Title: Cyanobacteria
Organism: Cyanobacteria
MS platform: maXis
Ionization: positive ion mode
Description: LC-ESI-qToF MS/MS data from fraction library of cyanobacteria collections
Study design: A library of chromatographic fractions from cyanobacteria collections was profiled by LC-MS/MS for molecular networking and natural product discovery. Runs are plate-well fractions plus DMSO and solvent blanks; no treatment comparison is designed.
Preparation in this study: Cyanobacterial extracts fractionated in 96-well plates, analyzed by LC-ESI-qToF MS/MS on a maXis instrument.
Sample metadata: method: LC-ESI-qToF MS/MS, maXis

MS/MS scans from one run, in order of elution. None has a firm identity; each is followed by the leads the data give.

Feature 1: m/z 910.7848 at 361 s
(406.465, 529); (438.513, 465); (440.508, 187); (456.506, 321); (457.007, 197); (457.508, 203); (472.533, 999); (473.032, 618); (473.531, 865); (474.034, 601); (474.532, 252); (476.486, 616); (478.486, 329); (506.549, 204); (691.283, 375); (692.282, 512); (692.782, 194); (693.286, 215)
Best ion formula, uncertain: C58H104NO6+. Some main peaks are unassigned, so the spectrum may be mixed.

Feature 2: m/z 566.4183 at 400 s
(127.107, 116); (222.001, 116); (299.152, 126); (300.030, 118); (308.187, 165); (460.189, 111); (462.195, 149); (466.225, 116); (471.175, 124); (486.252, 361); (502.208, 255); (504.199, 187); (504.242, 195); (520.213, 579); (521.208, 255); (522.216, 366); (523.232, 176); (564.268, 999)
Best ion formula, uncertain: C29H61NO7P+. Some main peaks are unassigned, so the spectrum may be mixed.

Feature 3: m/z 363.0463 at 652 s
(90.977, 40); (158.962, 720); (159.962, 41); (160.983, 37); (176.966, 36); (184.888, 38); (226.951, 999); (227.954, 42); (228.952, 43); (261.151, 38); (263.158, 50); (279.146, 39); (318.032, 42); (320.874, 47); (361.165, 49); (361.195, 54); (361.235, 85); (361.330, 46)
Likely inorganic or metal-containing ion. (p = 0.80)

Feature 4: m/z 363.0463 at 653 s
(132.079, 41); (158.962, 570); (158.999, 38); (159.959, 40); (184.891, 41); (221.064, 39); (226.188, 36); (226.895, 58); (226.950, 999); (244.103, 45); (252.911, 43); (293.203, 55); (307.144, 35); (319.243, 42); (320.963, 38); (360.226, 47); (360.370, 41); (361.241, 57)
Likely inorganic or metal-containing ion. (p = 0.80)

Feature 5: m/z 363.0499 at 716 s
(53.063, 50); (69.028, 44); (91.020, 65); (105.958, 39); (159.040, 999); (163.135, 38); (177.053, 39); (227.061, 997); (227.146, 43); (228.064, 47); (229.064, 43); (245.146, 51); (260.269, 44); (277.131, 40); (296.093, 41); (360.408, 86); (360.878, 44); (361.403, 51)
Likely inorganic or metal-containing ion. This scan alone may not settle the call. (p = 0.74)
